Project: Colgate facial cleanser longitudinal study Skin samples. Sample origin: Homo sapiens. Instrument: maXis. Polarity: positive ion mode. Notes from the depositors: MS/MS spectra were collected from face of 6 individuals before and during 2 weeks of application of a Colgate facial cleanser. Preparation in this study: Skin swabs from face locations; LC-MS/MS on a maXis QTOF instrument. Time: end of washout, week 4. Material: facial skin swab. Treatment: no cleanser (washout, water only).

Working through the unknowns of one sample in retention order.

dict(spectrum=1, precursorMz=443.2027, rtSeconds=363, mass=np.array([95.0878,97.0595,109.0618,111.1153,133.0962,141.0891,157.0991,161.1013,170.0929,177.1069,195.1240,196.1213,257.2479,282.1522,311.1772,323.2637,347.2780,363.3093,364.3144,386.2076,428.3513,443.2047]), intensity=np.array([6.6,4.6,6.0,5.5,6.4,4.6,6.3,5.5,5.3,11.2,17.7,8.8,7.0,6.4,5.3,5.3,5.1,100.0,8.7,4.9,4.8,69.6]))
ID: Small ions: 133.0962 C5H13N2O2+, 111.1153 C8H15+. No formula scored well. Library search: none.

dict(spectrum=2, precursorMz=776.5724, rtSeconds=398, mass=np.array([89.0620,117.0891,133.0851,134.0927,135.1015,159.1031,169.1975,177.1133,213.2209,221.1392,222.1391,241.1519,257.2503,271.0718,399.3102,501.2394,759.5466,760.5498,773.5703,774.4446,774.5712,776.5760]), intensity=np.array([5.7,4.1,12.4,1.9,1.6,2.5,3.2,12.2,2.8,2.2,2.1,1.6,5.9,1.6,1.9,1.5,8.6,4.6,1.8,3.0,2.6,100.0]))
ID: Tentative composition C38H82NO14+.
Fragment ions: 776.5760: C38H82NO14+ (precursor); 759.5466: C38H79O14+ loss of NH3; 399.3102: C23H43O5+; 221.1392: C10H21O5+; 213.2209: C14H29O+; 177.1133: C8H17O4+; 135.1015: C6H15O3+; 133.0851: C6H13O3+

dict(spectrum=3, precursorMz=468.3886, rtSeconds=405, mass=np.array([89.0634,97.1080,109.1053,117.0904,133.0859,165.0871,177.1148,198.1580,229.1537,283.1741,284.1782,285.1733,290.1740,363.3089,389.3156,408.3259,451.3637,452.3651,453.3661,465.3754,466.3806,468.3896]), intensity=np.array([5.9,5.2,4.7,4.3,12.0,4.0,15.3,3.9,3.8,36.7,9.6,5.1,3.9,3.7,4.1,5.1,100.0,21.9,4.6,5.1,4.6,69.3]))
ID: Ion C24H54NO7+, likely [M+NH4]+ of C24H50O7; structure open. This scan alone may not settle the call.
Fragment ions: 468.3896: C24H54NO7+ (precursor); 451.3637: C24H51O7+ loss of NH3; 283.1741: C12H27O7+; 117.0904: C6H13O2+
Structure candidates for C24H50O7 [M+NH4]+, most likely first: Hexaethylene glycol monododecyl ether, CCCCCCCCCCCCOCCOCCOCCOCCOCCOCCO, p=0.28; CC(C)CC(C)CC(OCCOCCOCCOCCOCCOCCO)C(C)(C)C, p=0.04; something else, p=0.68

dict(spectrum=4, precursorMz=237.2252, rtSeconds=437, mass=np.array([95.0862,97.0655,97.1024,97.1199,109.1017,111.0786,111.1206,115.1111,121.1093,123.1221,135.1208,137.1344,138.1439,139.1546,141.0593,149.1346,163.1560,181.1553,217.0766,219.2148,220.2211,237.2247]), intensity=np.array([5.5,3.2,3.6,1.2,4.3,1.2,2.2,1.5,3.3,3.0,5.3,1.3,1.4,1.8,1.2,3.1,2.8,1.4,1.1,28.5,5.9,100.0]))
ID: Neutral losses: H2O to 219.2148. No formula scored well. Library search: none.

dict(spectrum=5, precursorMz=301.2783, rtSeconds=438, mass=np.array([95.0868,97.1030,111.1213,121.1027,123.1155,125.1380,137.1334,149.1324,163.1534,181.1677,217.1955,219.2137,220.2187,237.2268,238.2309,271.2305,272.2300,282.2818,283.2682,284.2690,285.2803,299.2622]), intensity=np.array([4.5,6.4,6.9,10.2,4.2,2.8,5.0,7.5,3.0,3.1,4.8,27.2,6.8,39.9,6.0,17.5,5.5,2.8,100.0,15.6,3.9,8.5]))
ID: Neutral losses: H2O to 283.2682. No formula scored well. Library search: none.

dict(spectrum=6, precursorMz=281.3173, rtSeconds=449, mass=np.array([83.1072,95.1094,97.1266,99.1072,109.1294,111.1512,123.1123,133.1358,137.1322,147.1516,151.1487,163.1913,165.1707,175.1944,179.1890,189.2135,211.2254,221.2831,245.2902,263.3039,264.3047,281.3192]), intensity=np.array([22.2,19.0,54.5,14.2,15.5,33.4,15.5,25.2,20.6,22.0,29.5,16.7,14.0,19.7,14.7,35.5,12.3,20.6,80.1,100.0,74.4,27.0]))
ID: No formula scored well. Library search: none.

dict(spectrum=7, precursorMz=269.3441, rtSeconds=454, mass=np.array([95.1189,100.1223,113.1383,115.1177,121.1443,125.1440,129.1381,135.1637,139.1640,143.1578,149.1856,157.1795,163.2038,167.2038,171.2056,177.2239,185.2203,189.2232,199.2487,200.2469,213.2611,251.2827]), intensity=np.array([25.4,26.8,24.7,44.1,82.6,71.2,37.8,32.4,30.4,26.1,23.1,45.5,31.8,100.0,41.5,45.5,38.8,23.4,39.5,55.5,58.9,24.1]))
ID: No formula scored well. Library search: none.

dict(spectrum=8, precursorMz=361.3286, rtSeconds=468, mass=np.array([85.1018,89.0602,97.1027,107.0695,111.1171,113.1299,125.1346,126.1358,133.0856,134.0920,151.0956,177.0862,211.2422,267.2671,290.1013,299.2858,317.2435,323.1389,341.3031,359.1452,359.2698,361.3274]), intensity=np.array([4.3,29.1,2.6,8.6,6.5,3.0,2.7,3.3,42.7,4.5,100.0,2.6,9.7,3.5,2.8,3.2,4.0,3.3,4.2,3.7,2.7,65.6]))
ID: Tentatively 2-[2-(2-pentadecoxyethoxy)ethoxy]ethanol, CCCCCCCCCCCCCCCOCCOCCOCCO or a related isomer (C21H44O4, [M+H]+).
Fragment ions: 361.3274: C21H45O4+ (precursor); 211.2422: C15H31+; 151.0956: C6H15O4+; 111.1171: C8H15+; 107.0695: C4H11O3+; 85.1018: C6H13+
Structure candidates for C21H44O4 [M+H]+, most likely first: 2-[2-(2-pentadecoxyethoxy)ethoxy]ethanol, CCCCCCCCCCCCCCCOCCOCCOCCO, p=0.65; something else, p=0.35

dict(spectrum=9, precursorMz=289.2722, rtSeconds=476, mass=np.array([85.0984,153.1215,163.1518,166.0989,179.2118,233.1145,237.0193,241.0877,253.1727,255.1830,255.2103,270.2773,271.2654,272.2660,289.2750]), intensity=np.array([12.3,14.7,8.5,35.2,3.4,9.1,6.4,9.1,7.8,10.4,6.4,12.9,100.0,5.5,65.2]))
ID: Tentative composition C17H37O3+. Another ion of the same compound would help confirm this.

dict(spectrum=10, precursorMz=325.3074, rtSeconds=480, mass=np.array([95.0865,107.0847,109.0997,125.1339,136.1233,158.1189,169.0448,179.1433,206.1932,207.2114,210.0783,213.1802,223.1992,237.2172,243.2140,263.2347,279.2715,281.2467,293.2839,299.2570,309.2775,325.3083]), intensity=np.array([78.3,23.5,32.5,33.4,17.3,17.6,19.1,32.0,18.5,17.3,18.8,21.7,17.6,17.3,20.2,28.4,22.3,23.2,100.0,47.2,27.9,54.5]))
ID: Tentative composition C21H41O2+. This scan alone may not settle the call.

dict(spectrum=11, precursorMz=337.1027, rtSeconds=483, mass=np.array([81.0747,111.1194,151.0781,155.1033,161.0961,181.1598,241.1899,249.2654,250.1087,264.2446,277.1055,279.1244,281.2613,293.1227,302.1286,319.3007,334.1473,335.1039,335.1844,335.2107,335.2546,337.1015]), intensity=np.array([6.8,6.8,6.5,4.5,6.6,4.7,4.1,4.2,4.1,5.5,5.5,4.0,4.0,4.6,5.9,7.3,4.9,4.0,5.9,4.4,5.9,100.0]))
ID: Tentative composition C18H18NaO5+. This scan alone may not settle the call.

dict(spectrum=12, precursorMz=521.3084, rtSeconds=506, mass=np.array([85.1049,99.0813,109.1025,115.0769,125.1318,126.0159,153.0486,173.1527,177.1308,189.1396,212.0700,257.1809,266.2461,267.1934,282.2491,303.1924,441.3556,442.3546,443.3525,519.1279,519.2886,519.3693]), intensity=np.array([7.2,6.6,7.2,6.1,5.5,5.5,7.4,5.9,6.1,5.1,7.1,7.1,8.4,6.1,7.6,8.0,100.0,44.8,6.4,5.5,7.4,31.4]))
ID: Small ions: 125.1318 C9H17+, 99.0813 C6H11O+. No formula scored well. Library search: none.

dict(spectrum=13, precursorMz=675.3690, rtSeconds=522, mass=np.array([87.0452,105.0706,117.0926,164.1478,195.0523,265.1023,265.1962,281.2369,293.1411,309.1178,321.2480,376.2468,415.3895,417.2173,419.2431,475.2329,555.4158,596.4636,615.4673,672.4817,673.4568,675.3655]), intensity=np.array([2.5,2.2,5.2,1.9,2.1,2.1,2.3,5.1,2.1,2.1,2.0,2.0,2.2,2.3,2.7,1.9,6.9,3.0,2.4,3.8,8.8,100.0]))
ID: Small ions: 105.0706 C8H9+, 87.0452 C4H7O2+. No formula scored well. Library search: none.

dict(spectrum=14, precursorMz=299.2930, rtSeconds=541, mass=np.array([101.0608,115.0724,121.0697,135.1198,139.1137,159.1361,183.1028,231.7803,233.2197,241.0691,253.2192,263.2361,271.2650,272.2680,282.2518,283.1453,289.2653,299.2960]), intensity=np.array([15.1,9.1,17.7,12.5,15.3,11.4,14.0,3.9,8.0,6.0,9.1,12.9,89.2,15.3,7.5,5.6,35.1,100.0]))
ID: Ion C19H39O2+, likely [M+H]+ of C19H38O2; structure open.

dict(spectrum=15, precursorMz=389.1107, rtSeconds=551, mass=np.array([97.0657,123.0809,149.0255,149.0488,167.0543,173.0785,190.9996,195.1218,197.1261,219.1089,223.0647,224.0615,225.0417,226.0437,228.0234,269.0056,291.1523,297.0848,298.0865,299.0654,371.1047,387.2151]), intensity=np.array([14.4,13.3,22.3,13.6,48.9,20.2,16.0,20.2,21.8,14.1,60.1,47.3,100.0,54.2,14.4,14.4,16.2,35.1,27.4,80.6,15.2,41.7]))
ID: Tentative composition C20H16F3N2O3+.
Fragment ions: 298.0865: C17H13FNO3+ loss of C3H3F2N; 223.0647: C14H8FN2+; 97.0657: C6H9O+

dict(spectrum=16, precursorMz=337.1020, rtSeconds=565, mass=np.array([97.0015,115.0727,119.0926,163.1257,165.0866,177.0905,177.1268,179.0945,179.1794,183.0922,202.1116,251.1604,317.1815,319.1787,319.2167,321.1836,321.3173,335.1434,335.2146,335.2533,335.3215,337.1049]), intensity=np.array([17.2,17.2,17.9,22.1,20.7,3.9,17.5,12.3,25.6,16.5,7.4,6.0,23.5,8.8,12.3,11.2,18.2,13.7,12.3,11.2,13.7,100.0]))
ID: Tentative composition C18H18NaO5+. This scan alone may not settle the call. Much of the strong signal is not assigned to this ion.

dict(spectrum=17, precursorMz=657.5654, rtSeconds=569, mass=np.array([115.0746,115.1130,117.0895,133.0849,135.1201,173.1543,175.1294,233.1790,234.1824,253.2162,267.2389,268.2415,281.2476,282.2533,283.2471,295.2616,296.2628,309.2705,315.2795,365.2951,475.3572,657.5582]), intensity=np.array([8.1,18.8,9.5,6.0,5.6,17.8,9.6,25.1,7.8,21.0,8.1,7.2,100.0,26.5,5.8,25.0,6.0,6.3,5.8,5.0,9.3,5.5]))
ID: Tentative composition C39H77O7+.
Fragment ions: 295.2616: C19H35O2+; 281.2476: C18H33O2+; 253.2162: C16H29O2+; 173.1543: C10H21O2+; 117.0895: C6H13O2+; 115.0746: C6H11O2+

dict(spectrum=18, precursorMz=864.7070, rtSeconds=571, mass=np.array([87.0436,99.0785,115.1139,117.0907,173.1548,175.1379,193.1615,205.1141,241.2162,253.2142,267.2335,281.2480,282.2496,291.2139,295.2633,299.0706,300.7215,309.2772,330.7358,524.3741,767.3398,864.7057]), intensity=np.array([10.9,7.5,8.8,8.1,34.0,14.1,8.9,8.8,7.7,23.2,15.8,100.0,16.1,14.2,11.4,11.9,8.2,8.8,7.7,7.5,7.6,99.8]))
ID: Small ions: 87.0436 C4H7O2+. No formula scored well. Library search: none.

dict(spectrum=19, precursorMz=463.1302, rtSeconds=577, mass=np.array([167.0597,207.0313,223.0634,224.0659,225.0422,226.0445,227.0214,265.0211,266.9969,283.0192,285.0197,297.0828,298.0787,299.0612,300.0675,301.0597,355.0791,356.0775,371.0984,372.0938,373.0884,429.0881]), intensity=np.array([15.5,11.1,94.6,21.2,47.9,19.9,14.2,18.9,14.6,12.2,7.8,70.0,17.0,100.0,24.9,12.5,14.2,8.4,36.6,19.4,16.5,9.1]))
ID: No formula scored well. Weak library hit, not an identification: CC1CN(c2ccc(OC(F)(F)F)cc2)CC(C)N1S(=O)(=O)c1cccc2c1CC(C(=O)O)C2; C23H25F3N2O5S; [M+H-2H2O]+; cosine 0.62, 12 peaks.

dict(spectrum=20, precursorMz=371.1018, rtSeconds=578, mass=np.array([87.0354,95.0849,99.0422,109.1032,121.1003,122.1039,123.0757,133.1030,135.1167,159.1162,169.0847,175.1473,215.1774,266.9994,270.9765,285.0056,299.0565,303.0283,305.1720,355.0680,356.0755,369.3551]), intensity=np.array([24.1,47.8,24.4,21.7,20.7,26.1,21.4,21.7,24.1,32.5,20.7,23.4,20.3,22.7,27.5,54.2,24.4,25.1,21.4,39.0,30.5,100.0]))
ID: Small ions: 135.1167 C10H15+. No formula scored well. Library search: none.

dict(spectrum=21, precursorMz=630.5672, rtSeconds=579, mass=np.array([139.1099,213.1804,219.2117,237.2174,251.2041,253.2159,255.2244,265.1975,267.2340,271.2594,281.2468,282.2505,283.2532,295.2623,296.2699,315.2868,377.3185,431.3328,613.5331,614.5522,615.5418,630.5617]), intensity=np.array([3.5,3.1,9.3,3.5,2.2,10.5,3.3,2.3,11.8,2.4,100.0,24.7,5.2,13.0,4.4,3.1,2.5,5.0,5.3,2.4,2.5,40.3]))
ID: Tentative composition C37H76NO6+. Another ion of the same compound would help confirm this.
Fragment ions: 630.5617: C37H76NO6+ (precursor); 431.3328: C24H47O6+; 295.2623: C19H35O2+; 281.2468: C18H33O2+; 253.2159: C16H29O2+; 219.2117: C16H27+

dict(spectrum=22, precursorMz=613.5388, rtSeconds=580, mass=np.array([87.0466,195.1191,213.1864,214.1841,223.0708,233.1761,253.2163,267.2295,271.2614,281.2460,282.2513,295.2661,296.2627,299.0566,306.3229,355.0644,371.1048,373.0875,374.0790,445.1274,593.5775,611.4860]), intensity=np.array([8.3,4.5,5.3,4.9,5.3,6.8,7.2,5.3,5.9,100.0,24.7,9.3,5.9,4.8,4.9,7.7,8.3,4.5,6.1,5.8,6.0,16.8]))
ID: Tentative composition C37H73O6+.
Fragment ions: 281.2460: C18H33O2+; 271.2614: C17H35O2+; 267.2295: C17H31O2+; 253.2163: C16H29O2+; 233.1761: C12H25O4+

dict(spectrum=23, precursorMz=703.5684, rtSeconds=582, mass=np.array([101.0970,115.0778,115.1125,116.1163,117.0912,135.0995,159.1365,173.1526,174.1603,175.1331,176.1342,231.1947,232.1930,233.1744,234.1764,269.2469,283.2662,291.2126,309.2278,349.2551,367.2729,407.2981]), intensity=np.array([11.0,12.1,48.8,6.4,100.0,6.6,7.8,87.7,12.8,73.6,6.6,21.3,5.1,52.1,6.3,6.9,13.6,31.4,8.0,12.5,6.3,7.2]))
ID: Small ions: 174.1603 C8H20N3O+, 115.1125 C7H15O+, 101.0970 C6H13O+. No formula scored well. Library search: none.
